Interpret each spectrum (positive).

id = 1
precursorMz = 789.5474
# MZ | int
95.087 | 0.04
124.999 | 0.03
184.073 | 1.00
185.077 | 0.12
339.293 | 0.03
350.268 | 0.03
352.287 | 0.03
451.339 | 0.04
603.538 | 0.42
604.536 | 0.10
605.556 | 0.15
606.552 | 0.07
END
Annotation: The ion is C42H79NO10P+. What was isolated is the M+1 isotope of that ion. (p = 0.97). Elutes at 596 s.

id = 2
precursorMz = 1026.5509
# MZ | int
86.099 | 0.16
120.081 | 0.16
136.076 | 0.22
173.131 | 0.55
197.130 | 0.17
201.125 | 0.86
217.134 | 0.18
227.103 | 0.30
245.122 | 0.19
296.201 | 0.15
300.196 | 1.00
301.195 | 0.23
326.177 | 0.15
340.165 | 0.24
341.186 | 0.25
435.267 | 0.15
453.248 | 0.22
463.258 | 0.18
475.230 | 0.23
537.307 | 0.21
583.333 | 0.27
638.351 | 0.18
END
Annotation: Low-mass fragments fit 136.076 C8H10NO+, 120.081 C8H10N+. Often a marker: 136.076 (tyrosine immonium), 120.081 (phenylalanine immonium); isomers are possible. Elutes at 315 s.

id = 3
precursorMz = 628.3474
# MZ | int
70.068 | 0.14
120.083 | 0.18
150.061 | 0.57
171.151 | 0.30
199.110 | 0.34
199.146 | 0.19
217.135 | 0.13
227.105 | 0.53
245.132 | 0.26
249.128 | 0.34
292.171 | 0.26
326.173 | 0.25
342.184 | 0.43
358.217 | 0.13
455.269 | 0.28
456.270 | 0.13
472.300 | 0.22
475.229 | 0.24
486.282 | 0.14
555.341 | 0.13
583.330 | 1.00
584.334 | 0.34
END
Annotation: Precursor loses CH3NO to 583.330. Elutes at 281 s.

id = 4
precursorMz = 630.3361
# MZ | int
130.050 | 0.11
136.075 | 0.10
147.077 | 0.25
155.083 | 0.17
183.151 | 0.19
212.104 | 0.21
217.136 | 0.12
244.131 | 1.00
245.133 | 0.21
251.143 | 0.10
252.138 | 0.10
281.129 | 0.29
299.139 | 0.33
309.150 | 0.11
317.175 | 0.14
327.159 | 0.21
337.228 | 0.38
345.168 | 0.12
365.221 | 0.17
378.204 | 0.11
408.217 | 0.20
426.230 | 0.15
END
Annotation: Low-mass fragments fit 147.077 C5H11N2O3+, 130.050 C5H8NO3+. Elutes at 278 s.

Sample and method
Source given for the study: food metagenome
Acquired on: maXis
Study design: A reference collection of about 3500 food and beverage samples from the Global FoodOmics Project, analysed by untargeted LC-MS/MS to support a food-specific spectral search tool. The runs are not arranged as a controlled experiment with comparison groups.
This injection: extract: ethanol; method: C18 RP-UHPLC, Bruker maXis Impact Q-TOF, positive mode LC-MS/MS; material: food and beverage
Title: Global Foodomics dataset 3500
